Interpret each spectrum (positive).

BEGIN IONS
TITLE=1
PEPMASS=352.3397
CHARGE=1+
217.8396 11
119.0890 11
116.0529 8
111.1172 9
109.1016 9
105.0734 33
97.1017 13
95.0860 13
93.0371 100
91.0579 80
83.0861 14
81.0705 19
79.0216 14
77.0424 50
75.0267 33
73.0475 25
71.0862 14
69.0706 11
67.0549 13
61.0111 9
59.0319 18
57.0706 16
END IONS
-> Fragments with one fitting formula: 111.1172 C8H15+, 109.1016 C8H13+, 97.1017 C7H13+, 95.0860 C7H11+, 83.0861 C6H11+, 81.0705 C6H9+, 71.0862 C5H11+, 69.0706 C5H9+, 67.0549 C5H7+. Observed at 1907 s.

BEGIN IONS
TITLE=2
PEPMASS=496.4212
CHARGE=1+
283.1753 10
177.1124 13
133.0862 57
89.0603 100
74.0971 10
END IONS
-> Likely formula C26H54O7 ([M+NH4]+, ion C26H58NO7+). Estimated probability 0.90. Observed at 1910 s.
Peak assignments: m/z 283.1753 C12H27O7+
Chance of each structure for C26H54O7 [M+NH4]+: 3,6,9,12,15,18-Hexaoxadotriacontan-1-ol, CCCCCCCCCCCCCCOCCOCCOCCOCCOCCOCCO, p=0.30; CCCCCCCCCCCCC(C)OCCOCCOCCOCCOCCOCCO (in silico), p=0.07; other, p=0.63

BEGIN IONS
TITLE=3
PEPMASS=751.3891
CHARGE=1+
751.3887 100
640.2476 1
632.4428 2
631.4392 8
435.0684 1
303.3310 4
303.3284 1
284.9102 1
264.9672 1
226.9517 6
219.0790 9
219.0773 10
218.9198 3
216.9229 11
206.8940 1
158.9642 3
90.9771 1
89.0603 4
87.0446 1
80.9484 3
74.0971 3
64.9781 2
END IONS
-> Fragments with one fitting formula: 89.0603 C4H9O2+, 87.0446 C4H7O2+, 74.0971 C4H12N+. Often a marker: 89.0603 (polyethylene glycol unit); isomers are possible. Observed at 1933 s.

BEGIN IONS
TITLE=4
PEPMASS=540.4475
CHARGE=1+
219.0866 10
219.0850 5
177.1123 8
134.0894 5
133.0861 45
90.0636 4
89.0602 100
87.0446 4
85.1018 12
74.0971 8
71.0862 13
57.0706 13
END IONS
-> Tentatively CCCCCCCCCCCCCCOCCOCCOCCOCCOCCOCCOCCO or a related isomer (C28H58O8, [M+NH4]+). Class: Organooxygen compounds. Estimated probability 0.52. Observed at 1950 s.
Peak assignments: m/z 219.0866 C9H15O6+; m/z 87.0446 C4H7O2+; m/z 85.1018 C6H13+; m/z 71.0862 C5H11+; m/z 57.0706 C4H9+
Chance of each structure for C28H58O8 [M+NH4]+: CCCCCCCCCCCCCCOCCOCCOCCOCCOCCOCCOCCO, p=0.36; other, p=0.64

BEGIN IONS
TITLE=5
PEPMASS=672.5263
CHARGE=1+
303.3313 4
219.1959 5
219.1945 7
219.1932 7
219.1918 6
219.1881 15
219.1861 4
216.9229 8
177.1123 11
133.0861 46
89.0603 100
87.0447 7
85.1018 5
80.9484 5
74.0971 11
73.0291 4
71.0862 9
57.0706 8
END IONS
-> Fragments with one fitting formula: 133.0861 C6H13O3+, 89.0603 C4H9O2+, 87.0447 C4H7O2+, 85.1018 C6H13+, 74.0971 C4H12N+, 71.0862 C5H11+. Often a marker: 133.0861 (polyethylene glycol unit), 89.0603 (polyethylene glycol unit); isomers are possible. Observed at 1957 s.

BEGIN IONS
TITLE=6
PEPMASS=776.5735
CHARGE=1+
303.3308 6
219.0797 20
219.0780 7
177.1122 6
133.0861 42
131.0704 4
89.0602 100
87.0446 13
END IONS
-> Best ion formula, uncertain: C38H82NO14+. Estimated probability 0.59. Observed at 1971 s.
Peak assignments: m/z 177.1122 C8H17O4+; m/z 133.0861 C6H13O3+; m/z 131.0704 C6H11O3+; m/z 89.0602 C4H9O2+; m/z 87.0446 C4H7O2+
Chance of each structure for C38H78O14 [M+NH4]+: CCCCCCCCCCCCOCCOCCOCCOCCOCCOCCOCCOCCOCCOCCOCCOCCOCCO, p=0.46; other, p=0.54

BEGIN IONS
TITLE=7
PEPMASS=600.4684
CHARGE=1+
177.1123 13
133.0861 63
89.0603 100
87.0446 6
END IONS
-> [M+NH4]+ of C30H62O10; probably Polidocanol, CCCCCCCCCCCCOCCOCCOCCOCCOCCOCCOCCOCCOCCO or a near isomer. Estimated probability 0.85. Observed at 1980 s.
Peak assignments: m/z 177.1123 C8H17O4+; m/z 133.0861 C6H13O3+; m/z 89.0603 C4H9O2+; m/z 87.0446 C4H7O2+
Chance of each structure for C30H62O10 [M+NH4]+: Polidocanol, CCCCCCCCCCCCOCCOCCOCCOCCOCCOCCOCCOCCOCCO, p=0.85; other, p=0.15

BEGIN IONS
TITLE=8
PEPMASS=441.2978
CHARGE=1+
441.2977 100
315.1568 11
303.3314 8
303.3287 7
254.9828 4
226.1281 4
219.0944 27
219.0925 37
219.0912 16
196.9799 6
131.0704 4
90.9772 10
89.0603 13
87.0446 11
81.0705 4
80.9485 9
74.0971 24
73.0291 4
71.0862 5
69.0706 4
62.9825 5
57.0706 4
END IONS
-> Ion formula C26H42NaO4+; adduct and structure open. A better scan would help confirm this. Observed at 1986 s.

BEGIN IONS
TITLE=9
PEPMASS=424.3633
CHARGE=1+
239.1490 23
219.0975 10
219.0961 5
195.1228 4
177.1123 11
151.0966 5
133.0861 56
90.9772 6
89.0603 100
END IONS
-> [M+NH4]+ of C22H46O6; probably Laureth-5, CCCCCCCCCCCCOCCOCCOCCOCCOCCO or a near isomer. Class: Organooxygen compounds. Estimated probability 0.77. Observed at 2000 s.
Peak assignments: m/z 239.1490 C10H23O6+; m/z 195.1228 C8H19O5+; m/z 151.0966 C6H15O4+
Chance of each structure for C22H46O6 [M+NH4]+: Laureth-5, CCCCCCCCCCCCOCCOCCOCCOCCOCCO, p=0.48; CCCCCCCCCCC(C)OCCOCCOCCOCCOCCO, p=0.17; CCCCCCCCCC(CC)OCCOCCOCCOCCOCCO, p=0.09; CCCCCCCC(CCCC)OCCOCCOCCOCCOCCO, p=0.04; other, p=0.22

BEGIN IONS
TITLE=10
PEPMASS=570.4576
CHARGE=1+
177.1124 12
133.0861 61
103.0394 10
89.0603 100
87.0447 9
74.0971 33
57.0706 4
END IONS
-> Best ion formula, uncertain: C29H64NO9+. Estimated probability 0.83. Observed at 2006 s.
Peak assignments: m/z 177.1124 C8H17O4+; m/z 133.0861 C6H13O3+; m/z 103.0394 C4H7O3+; m/z 89.0603 C4H9O2+; m/z 87.0447 C4H7O2+; m/z 57.0706 C4H9+

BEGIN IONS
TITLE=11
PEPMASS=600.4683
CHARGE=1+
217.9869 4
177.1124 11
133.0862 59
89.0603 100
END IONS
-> [M+NH4]+ of C30H62O10; probably Polidocanol, CCCCCCCCCCCCOCCOCCOCCOCCOCCOCCOCCOCCOCCO or a near isomer. Class: Organooxygen compounds. Estimated probability 0.85. Observed at 2016 s.
Peak assignments: m/z 177.1124 C8H17O4+; m/z 133.0862 C6H13O3+; m/z 89.0603 C4H9O2+
Chance of each structure for C30H62O10 [M+NH4]+: Polidocanol, CCCCCCCCCCCCOCCOCCOCCOCCOCCOCCOCCOCCOCCO, p=0.85; other, p=0.15

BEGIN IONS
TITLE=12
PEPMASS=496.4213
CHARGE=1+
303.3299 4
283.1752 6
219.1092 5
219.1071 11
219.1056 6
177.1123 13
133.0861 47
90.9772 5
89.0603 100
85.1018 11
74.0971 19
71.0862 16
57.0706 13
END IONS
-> Tentatively 3,6,9,12,15,18-Hexaoxadotriacontan-1-ol, CCCCCCCCCCCCCCOCCOCCOCCOCCOCCOCCO or a related isomer (C26H54O7, [M+NH4]+). Class: Organooxygen compounds. Estimated probability 0.56. Observed at 2026 s.
Peak assignments: m/z 283.1752 C12H27O7+; m/z 85.1018 C6H13+; m/z 71.0862 C5H11+; m/z 57.0706 C4H9+
Chance of each structure for C26H54O7 [M+NH4]+: 3,6,9,12,15,18-Hexaoxadotriacontan-1-ol, CCCCCCCCCCCCCCOCCOCCOCCOCCOCCOCCO, p=0.56; other, p=0.44

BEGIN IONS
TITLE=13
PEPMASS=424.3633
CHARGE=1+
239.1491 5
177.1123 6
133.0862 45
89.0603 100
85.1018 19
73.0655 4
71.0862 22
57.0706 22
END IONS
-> Tentatively Laureth-5, CCCCCCCCCCCCOCCOCCOCCOCCOCCO or a related isomer (C22H46O6, [M+NH4]+). Estimated probability 0.69. Observed at 2065 s.
Peak assignments: m/z 239.1491 C10H23O6+; m/z 85.1018 C6H13+; m/z 73.0655 C4H9O+; m/z 71.0862 C5H11+; m/z 57.0706 C4H9+
Chance of each structure for C22H46O6 [M+NH4]+: Laureth-5, CCCCCCCCCCCCOCCOCCOCCOCCOCCO, p=0.69; CCCCCC(C)CCCCCOCCOCCOCCOCCOCCO, p=0.07; CCCCCCCCC(C)CCOCCOCCOCCOCCOCCO, p=0.06; CCCCCCC(C)CCCCOCCOCCOCCOCCOCCO, p=0.03; other, p=0.15

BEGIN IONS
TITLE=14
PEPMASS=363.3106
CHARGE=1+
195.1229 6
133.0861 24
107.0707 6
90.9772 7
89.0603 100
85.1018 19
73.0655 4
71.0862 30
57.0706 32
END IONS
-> [M+H]+ of C20H42O5; probably 3,6,9,12-Tetraoxatetracosan-1-ol, CCCCCCCCCCCCOCCOCCOCCOCCO or a near isomer. Estimated probability 0.89. Observed at 2068 s.
Peak assignments: m/z 195.1229 C8H19O5+; m/z 107.0707 C4H11O3+; m/z 85.1018 C6H13+; m/z 73.0655 C4H9O+; m/z 71.0862 C5H11+; m/z 57.0706 C4H9+
Chance of each structure for C20H42O5 [M+H]+: 3,6,9,12-Tetraoxatetracosan-1-ol, CCCCCCCCCCCCOCCOCCOCCOCCO, p=0.89; other, p=0.11

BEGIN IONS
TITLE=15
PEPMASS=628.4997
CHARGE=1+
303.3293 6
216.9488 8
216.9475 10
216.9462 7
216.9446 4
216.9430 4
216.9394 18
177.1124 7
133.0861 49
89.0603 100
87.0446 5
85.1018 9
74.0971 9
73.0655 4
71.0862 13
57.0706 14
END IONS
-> Tentatively CCCCCCCCCCCCCCOCCOCCOCCOCCOCCOCCOCCOCCOCCO or a related isomer (C32H66O10, [M+NH4]+). Estimated probability 0.51. Observed at 2087 s.
Peak assignments: m/z 177.1124 C8H17O4+; m/z 133.0861 C6H13O3+; m/z 89.0603 C4H9O2+; m/z 87.0446 C4H7O2+; m/z 85.1018 C6H13+; m/z 73.0655 C4H9O+; m/z 71.0862 C5H11+; m/z 57.0706 C4H9+
Chance of each structure for C32H66O10 [M+NH4]+: CCCCCCCCCCCCCCOCCOCCOCCOCCOCCOCCOCCOCCOCCO, p=0.31; other, p=0.69

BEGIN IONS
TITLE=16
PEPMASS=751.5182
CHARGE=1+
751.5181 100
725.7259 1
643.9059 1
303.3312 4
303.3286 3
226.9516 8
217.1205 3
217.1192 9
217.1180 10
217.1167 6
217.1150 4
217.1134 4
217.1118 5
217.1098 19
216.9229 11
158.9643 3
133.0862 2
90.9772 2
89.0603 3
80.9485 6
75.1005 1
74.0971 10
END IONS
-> Best ion formula, uncertain: C37H76NaO13+. This ion alone may not settle the call. Observed at 2095 s.

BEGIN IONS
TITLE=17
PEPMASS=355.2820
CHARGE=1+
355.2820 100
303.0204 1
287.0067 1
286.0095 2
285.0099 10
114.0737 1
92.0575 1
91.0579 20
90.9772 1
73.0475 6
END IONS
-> Reads as siloxane background ion. Estimated probability 0.95. Observed at 2133 s.

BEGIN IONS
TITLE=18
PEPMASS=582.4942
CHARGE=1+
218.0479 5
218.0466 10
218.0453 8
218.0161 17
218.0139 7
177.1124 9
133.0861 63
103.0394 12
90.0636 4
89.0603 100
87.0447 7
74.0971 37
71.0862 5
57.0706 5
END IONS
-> Best ion formula, uncertain: C31H68NO8+. Estimated probability 0.77. Observed at 2140 s.
Peak assignments: m/z 103.0394 C4H7O3+; m/z 87.0447 C4H7O2+; m/z 71.0862 C5H11+; m/z 57.0706 C4H9+

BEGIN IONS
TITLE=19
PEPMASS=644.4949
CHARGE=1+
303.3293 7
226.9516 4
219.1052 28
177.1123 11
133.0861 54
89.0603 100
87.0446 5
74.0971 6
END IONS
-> Tentatively CCCCCCCCCCCCOCCOCCOCCOCCOCCOCCOCCOCCOCCOCCO or a related isomer (C32H66O11, [M+NH4]+). Class: Organooxygen compounds. Estimated probability 0.51. Observed at 2161 s.
Peak assignments: m/z 177.1123 C8H17O4+; m/z 133.0861 C6H13O3+; m/z 89.0603 C4H9O2+; m/z 87.0446 C4H7O2+
Chance of each structure for C32H66O11 [M+NH4]+: CCCCCCCCCCCCOCCOCCOCCOCCOCCOCCOCCOCCOCCOCCO, p=0.36; other, p=0.64

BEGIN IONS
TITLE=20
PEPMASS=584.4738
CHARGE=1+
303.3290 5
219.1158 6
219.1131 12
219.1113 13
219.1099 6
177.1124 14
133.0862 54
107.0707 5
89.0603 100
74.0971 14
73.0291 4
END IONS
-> Tentatively CCCCCCCCCCCCCCOCCOCCOCCOCCOCCOCCOCCOCCO or a related isomer (C30H62O9, [M+NH4]+). Estimated probability 0.52. Observed at 2171 s.
Peak assignments: m/z 177.1124 C8H17O4+; m/z 133.0862 C6H13O3+; m/z 107.0707 C4H11O3+; m/z 89.0603 C4H9O2+; m/z 73.0291 C3H5O2+
Chance of each structure for C30H62O9 [M+NH4]+: CCCCCCCCCCCCCCOCCOCCOCCOCCOCCOCCOCCOCCO, p=0.43; other, p=0.57

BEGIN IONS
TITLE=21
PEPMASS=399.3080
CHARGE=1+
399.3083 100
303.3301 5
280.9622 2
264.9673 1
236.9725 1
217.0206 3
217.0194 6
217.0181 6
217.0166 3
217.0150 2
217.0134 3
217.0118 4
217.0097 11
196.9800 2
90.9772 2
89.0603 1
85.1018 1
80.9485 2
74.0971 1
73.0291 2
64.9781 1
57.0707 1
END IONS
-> Fragments with one fitting formula: 89.0603 C4H9O2+, 85.1018 C6H13+, 74.0971 C4H12N+, 73.0291 C3H5O2+. Observed at 2183 s.

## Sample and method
Organism: Vipera
Mass spectrometer: Q Exactive HF
Study design: Top-down proteomics of venoms from twelve Turkish viper species. Each venom was analysed native and after reduction with TCEP to characterise venom proteoforms including disulfide-bonded ones.
Preparation in this study: Venom samples analysed native or reduced with TCEP; top-down LC-MS/MS on Q Exactive HF.
Material: venom
Treatment: native (not reduced)
Dataset: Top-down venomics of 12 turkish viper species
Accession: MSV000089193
